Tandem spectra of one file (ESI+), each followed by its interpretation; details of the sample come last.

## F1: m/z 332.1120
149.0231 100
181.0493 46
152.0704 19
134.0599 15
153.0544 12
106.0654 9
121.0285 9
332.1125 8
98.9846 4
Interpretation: Tentative composition C17H18NO6+. Energy setting: 27.5.
Annotated peaks: m/z 106.0654 C7H8N+; m/z 121.0285 C7H5O2+; m/z 134.0599 C8H8NO+; m/z 149.0231 C8H5O3+; m/z 152.0704 C8H10NO2+; m/z 153.0544 C8H9O3+; m/z 181.0493 C9H9O4+; m/z 332.1125 C17H18NO6+ precursor

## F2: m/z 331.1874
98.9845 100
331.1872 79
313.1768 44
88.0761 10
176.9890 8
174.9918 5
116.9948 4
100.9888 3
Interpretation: Tentative composition C18H28NaO4+. Energy setting: 27.5.
Annotated peaks: m/z 313.1768 C18H26NaO3+ (loss of H2O); m/z 331.1872 C18H28NaO4+ precursor

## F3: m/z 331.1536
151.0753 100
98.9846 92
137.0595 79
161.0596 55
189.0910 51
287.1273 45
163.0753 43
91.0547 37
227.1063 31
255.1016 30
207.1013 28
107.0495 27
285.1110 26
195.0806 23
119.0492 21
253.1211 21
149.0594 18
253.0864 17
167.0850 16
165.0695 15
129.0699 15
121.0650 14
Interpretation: C19H23O5+; most likely C19H22O5 as [M+H]+. No structure assigned. Energy setting: 27.5.
Annotated peaks: m/z 91.0547 C7H7+; m/z 107.0495 C7H7O+; m/z 119.0492 C8H7O+; m/z 121.0650 C8H9O+; m/z 129.0699 C10H9+; m/z 137.0595 C8H9O2+; m/z 149.0594 C9H9O2+; m/z 151.0753 C9H11O2+; m/z 161.0596 C10H9O2+; m/z 163.0753 C10H11O2+; m/z 165.0695 C13H9+; m/z 167.0850 C13H11+; m/z 189.0910 C12H13O2+; m/z 195.0806 C14H11O+; m/z 207.1013 C12H15O3+; m/z 227.1063 C15H15O2+; m/z 253.0864 C16H13O3+ (loss of C3H10O2); m/z 255.1016 C16H15O3+ (loss of C3H8O2); m/z 287.1273 C17H19O4+ (loss of C2H4O)

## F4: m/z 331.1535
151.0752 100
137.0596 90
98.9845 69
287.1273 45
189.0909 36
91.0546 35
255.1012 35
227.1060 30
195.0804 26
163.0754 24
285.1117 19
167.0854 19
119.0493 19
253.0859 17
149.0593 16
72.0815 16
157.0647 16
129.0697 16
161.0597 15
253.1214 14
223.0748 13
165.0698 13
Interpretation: C19H23O5+; most likely C19H22O5 as [M+H]+. No structure assigned. Energy setting: 27.5.
Annotated peaks: m/z 91.0546 C7H7+; m/z 119.0493 C8H7O+; m/z 129.0697 C10H9+; m/z 137.0596 C8H9O2+; m/z 149.0593 C9H9O2+; m/z 151.0752 C9H11O2+; m/z 157.0647 C11H9O+; m/z 161.0597 C10H9O2+; m/z 163.0754 C10H11O2+; m/z 165.0698 C13H9+; m/z 167.0854 C13H11+; m/z 189.0909 C12H13O2+; m/z 195.0804 C14H11O+; m/z 227.1060 C15H15O2+; m/z 253.0859 C16H13O3+ (loss of C3H10O2); m/z 253.1214 C17H17O2+ (loss of C2H6O3); m/z 255.1012 C16H15O3+ (loss of C3H8O2); m/z 285.1117 C17H17O4+ (loss of C2H6O); m/z 287.1273 C17H19O4+ (loss of C2H4O)

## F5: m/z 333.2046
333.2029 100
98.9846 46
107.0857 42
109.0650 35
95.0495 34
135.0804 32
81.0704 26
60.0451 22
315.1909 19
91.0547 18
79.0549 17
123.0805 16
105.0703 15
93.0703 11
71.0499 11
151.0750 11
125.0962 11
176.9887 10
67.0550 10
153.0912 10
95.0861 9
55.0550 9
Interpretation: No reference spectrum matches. Formula: undetermined. Fragments with one fitting formula: 135.0804 C9H11O+, 125.0962 C8H13O+, 123.0805 C8H11O+, 109.0650 C7H9O+, 107.0857 C8H11+, 105.0703 C8H9+, 95.0861 C7H11+, 95.0495 C6H7O+, 93.0703 C7H9+, 91.0547 C7H7+, 81.0704 C6H9+, 79.0549 C6H7+, 71.0499 C4H7O+, 67.0550 C5H7+, 60.0451 C2H6NO+, 55.0550 C4H7+. Energy setting: 27.5.

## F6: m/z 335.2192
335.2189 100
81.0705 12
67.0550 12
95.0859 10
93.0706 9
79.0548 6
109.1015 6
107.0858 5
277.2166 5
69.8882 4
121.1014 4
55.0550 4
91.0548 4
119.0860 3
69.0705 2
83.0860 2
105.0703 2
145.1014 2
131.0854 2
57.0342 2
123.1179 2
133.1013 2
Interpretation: C18H32NaO4+; most likely C18H32O4 as [M+Na]+. No structure assigned. Energy setting: 27.5.
Annotated peaks: m/z 55.0550 C4H7+; m/z 57.0342 C3H5O+; m/z 67.0550 C5H7+; m/z 69.0705 C5H9+; m/z 79.0548 C6H7+; m/z 81.0705 C6H9+; m/z 83.0860 C6H11+; m/z 91.0548 C7H7+; m/z 93.0706 C7H9+; m/z 95.0859 C7H11+; m/z 105.0703 C8H9+; m/z 107.0858 C8H11+; m/z 109.1015 C8H13+; m/z 119.0860 C9H11+; m/z 121.1014 C9H13+; m/z 123.1179 C9H15+; m/z 131.0854 C10H11+; m/z 133.1013 C10H13+; m/z 145.1014 C11H13+; m/z 277.2166 C18H29O2+ (loss of H3NaO2); m/z 335.2189 C18H32NaO4+ precursor

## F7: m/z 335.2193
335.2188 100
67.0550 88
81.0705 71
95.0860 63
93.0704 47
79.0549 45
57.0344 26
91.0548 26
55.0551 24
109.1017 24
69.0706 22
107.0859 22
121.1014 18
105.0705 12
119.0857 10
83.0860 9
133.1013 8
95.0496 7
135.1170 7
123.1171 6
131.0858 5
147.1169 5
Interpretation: C18H32NaO4+; most likely C18H32O4 as [M+Na]+. No structure assigned. Energy setting: 27.5.
Annotated peaks: m/z 55.0551 C4H7+; m/z 57.0344 C3H5O+; m/z 67.0550 C5H7+; m/z 69.0706 C5H9+; m/z 79.0549 C6H7+; m/z 81.0705 C6H9+; m/z 83.0860 C6H11+; m/z 91.0548 C7H7+; m/z 93.0704 C7H9+; m/z 95.0496 C6H7O+; m/z 95.0860 C7H11+; m/z 105.0705 C8H9+; m/z 107.0859 C8H11+; m/z 109.1017 C8H13+; m/z 119.0857 C9H11+; m/z 121.1014 C9H13+; m/z 123.1171 C9H15+; m/z 131.0858 C10H11+; m/z 133.1013 C10H13+; m/z 135.1170 C10H15+; m/z 147.1169 C11H15+; m/z 335.2188 C18H32NaO4+ precursor

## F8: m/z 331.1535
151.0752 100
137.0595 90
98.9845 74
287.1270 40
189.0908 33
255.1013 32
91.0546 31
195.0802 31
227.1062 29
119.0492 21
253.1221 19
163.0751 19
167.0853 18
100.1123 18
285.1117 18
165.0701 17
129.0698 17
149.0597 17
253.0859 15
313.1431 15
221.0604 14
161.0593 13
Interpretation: C19H23O5+; most likely C19H22O5 as [M+H]+. No structure assigned. Energy setting: 27.5.
Annotated peaks: m/z 91.0546 C7H7+; m/z 119.0492 C8H7O+; m/z 129.0698 C10H9+; m/z 137.0595 C8H9O2+; m/z 149.0597 C9H9O2+; m/z 151.0752 C9H11O2+; m/z 161.0593 C10H9O2+; m/z 163.0751 C10H11O2+; m/z 165.0701 C13H9+; m/z 167.0853 C13H11+; m/z 189.0908 C12H13O2+; m/z 195.0802 C14H11O+; m/z 227.1062 C15H15O2+; m/z 253.0859 C16H13O3+ (loss of C3H10O2); m/z 253.1221 C17H17O2+ (loss of C2H6O3); m/z 255.1013 C16H15O3+ (loss of C3H8O2); m/z 285.1117 C17H17O4+ (loss of C2H6O); m/z 287.1270 C17H19O4+ (loss of C2H4O); m/z 313.1431 C19H21O4+ (loss of H2O)

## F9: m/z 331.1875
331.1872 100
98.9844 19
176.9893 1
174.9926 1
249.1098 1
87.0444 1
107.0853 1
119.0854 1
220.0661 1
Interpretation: Tentative composition C18H28NaO4+. Energy setting: 27.5.

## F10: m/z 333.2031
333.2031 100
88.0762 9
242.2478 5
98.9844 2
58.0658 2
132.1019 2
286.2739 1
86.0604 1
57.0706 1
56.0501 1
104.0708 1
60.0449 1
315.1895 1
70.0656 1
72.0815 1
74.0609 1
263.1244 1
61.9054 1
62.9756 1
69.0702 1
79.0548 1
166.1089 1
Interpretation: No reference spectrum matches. Formula: undetermined. Fragments with one fitting formula: 166.1089 C7H12N5+, 132.1019 C6H14NO2+, 104.0708 C4H10NO2+, 88.0762 C4H10NO+, 86.0604 C4H8NO+, 79.0548 C6H7+, 72.0815 C4H10N+, 70.0656 C4H8N+, 69.0702 C5H9+, 60.0449 C2H6NO+, 58.0658 C3H8N+, 57.0706 C4H9+, 56.0501 C3H6N+. Energy setting: 27.5.

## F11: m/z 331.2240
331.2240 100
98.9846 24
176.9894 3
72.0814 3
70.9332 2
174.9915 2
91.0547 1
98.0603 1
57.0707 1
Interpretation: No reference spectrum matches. Formula: undetermined. Fragments with one fitting formula: 98.0603 C5H8NO+, 91.0547 C7H7+, 72.0814 C4H10N+. Energy setting: 27.5.

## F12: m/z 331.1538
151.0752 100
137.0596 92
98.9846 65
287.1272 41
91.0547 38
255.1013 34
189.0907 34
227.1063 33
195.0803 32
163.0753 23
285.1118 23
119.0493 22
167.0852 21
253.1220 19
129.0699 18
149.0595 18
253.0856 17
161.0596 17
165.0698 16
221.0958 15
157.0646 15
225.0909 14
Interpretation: C19H23O5+; most likely C19H22O5 as [M+H]+. No structure assigned. Energy setting: 27.5.
Annotated peaks: m/z 91.0547 C7H7+; m/z 119.0493 C8H7O+; m/z 129.0699 C10H9+; m/z 137.0596 C8H9O2+; m/z 149.0595 C9H9O2+; m/z 151.0752 C9H11O2+; m/z 157.0646 C11H9O+; m/z 161.0596 C10H9O2+; m/z 163.0753 C10H11O2+; m/z 165.0698 C13H9+; m/z 167.0852 C13H11+; m/z 189.0907 C12H13O2+; m/z 195.0803 C14H11O+; m/z 221.0958 C16H13O+; m/z 225.0909 C15H13O2+; m/z 227.1063 C15H15O2+; m/z 253.0856 C16H13O3+ (loss of C3H10O2); m/z 253.1220 C17H17O2+ (loss of C2H6O3); m/z 255.1013 C16H15O3+ (loss of C3H8O2); m/z 285.1118 C17H17O4+ (loss of C2H6O); m/z 287.1272 C17H19O4+ (loss of C2H4O)

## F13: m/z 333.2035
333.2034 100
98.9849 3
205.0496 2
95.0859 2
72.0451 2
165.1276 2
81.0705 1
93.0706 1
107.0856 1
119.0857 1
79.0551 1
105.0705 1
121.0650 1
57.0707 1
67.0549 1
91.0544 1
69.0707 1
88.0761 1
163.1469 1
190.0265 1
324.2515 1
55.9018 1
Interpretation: Tentative composition C18H30NaO4+. Energy setting: 27.5.
Annotated peaks: m/z 57.0707 C4H9+; m/z 67.0549 C5H7+; m/z 69.0707 C5H9+; m/z 79.0551 C6H7+; m/z 81.0705 C6H9+; m/z 91.0544 C7H7+; m/z 93.0706 C7H9+; m/z 95.0859 C7H11+; m/z 105.0705 C8H9+; m/z 107.0856 C8H11+; m/z 119.0857 C9H11+; m/z 121.0650 C8H9O+; m/z 165.1276 C11H17O+; m/z 333.2034 C18H30NaO4+ precursor

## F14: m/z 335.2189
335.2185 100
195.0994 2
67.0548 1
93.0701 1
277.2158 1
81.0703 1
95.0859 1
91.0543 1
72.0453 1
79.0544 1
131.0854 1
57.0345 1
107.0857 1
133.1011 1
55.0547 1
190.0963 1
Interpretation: Tentative composition C18H32NaO4+. This spectrum alone may not be enough to confirm it. Energy setting: 27.5.
Annotated peaks: m/z 55.0547 C4H7+; m/z 57.0345 C3H5O+; m/z 67.0548 C5H7+; m/z 79.0544 C6H7+; m/z 81.0703 C6H9+; m/z 91.0543 C7H7+; m/z 93.0701 C7H9+; m/z 95.0859 C7H11+; m/z 107.0857 C8H11+; m/z 131.0854 C10H11+; m/z 133.1011 C10H13+; m/z 195.0994 C9H16NaO3+; m/z 277.2158 C18H29O2+ (loss of H3NaO2); m/z 335.2185 C18H32NaO4+ precursor

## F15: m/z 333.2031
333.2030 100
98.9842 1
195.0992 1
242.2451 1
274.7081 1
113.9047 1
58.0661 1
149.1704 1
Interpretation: Tentative composition C18H30NaO4+. Energy setting: 27.5.

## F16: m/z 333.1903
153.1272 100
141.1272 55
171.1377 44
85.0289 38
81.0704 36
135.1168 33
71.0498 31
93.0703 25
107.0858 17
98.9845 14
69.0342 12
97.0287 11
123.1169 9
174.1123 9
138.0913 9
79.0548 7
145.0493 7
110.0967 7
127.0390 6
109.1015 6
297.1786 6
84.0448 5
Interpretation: C16H29O7+; most likely C16H28O7 as [M+H]+. No structure assigned. Energy setting: 27.5.
Annotated peaks: m/z 69.0342 C4H5O+; m/z 71.0498 C4H7O+; m/z 79.0548 C6H7+; m/z 81.0704 C6H9+; m/z 85.0289 C4H5O2+; m/z 93.0703 C7H9+; m/z 97.0287 C5H5O2+; m/z 107.0858 C8H11+; m/z 109.1015 C8H13+; m/z 123.1169 C9H15+; m/z 127.0390 C6H7O3+; m/z 135.1168 C10H15+; m/z 141.1272 C9H17O+; m/z 145.0493 C6H9O4+; m/z 153.1272 C10H17O+; m/z 171.1377 C10H19O2+

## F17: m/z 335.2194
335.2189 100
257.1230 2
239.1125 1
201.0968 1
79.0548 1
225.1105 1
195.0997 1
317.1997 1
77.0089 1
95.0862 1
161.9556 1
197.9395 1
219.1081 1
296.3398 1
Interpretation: C18H32NaO4+; most likely C18H32O4 as [M+Na]+. No structure assigned. Energy setting: 27.5.

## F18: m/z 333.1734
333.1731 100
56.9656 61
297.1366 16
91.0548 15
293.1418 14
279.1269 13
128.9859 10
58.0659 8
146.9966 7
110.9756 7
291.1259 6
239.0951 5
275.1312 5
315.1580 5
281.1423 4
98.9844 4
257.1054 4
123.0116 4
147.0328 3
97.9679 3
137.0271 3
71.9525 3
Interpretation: Probably not a sample metabolite as such: calcium adduct ion, CaC18H29O3+. Energy setting: 27.5.

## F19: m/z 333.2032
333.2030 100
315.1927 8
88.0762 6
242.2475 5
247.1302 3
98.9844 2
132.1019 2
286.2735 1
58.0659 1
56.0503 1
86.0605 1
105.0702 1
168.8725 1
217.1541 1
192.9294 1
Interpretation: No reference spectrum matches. Formula: undetermined. Neutral losses: H2O to 315.1927. Fragments with one fitting formula: 132.1019 C6H14NO2+, 105.0702 C8H9+, 88.0762 C4H10NO+, 86.0605 C4H8NO+, 58.0659 C3H8N+, 56.0503 C3H6N+. Energy setting: 27.5.

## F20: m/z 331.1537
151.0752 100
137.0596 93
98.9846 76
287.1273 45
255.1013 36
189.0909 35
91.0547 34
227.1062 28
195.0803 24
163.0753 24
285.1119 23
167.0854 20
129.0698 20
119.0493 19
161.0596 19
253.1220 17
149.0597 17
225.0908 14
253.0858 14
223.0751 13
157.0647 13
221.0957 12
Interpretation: C19H23O5+; most likely C19H22O5 as [M+H]+. No structure assigned. Energy setting: 27.5.
Annotated peaks: m/z 91.0547 C7H7+; m/z 119.0493 C8H7O+; m/z 129.0698 C10H9+; m/z 137.0596 C8H9O2+; m/z 149.0597 C9H9O2+; m/z 151.0752 C9H11O2+; m/z 157.0647 C11H9O+; m/z 161.0596 C10H9O2+; m/z 163.0753 C10H11O2+; m/z 167.0854 C13H11+; m/z 189.0909 C12H13O2+; m/z 195.0803 C14H11O+; m/z 221.0957 C16H13O+; m/z 225.0908 C15H13O2+; m/z 227.1062 C15H15O2+; m/z 253.0858 C16H13O3+ (loss of C3H10O2); m/z 253.1220 C17H17O2+ (loss of C2H6O3); m/z 255.1013 C16H15O3+ (loss of C3H8O2); m/z 285.1119 C17H17O4+ (loss of C2H6O); m/z 287.1273 C17H19O4+ (loss of C2H4O)

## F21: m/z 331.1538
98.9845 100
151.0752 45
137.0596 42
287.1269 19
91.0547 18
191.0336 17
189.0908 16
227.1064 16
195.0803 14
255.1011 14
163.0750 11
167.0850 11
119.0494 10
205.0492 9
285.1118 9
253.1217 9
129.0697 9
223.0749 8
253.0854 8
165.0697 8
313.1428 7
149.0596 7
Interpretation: C19H23O5+; most likely C19H22O5 as [M+H]+. No structure assigned. Energy setting: 27.5.
Annotated peaks: m/z 91.0547 C7H7+; m/z 119.0494 C8H7O+; m/z 129.0697 C10H9+; m/z 137.0596 C8H9O2+; m/z 149.0596 C9H9O2+; m/z 151.0752 C9H11O2+; m/z 163.0750 C10H11O2+; m/z 165.0697 C13H9+; m/z 167.0850 C13H11+; m/z 189.0908 C12H13O2+; m/z 191.0336 C10H7O4+; m/z 195.0803 C14H11O+; m/z 205.0492 C11H9O4+; m/z 227.1064 C15H15O2+; m/z 253.0854 C16H13O3+ (loss of C3H10O2); m/z 253.1217 C17H17O2+ (loss of C2H6O3); m/z 255.1011 C16H15O3+ (loss of C3H8O2); m/z 285.1118 C17H17O4+ (loss of C2H6O); m/z 287.1269 C17H19O4+ (loss of C2H4O); m/z 313.1428 C19H21O4+ (loss of H2O)

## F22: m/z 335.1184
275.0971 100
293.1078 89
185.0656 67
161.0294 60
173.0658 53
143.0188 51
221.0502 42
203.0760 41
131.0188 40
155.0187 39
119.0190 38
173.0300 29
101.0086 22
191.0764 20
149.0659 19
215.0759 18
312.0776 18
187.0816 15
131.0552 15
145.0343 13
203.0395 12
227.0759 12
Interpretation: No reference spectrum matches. Formula: undetermined. Neutral losses: C2H2O to 293.1078, C2H4O2 to 275.0971, C5H8O4 to 203.0760, C6H10O5 to 173.0658. Energy setting: 27.5.

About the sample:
Source given for the study: Clematis chinensis
Instrument: Q Exactive
Dataset: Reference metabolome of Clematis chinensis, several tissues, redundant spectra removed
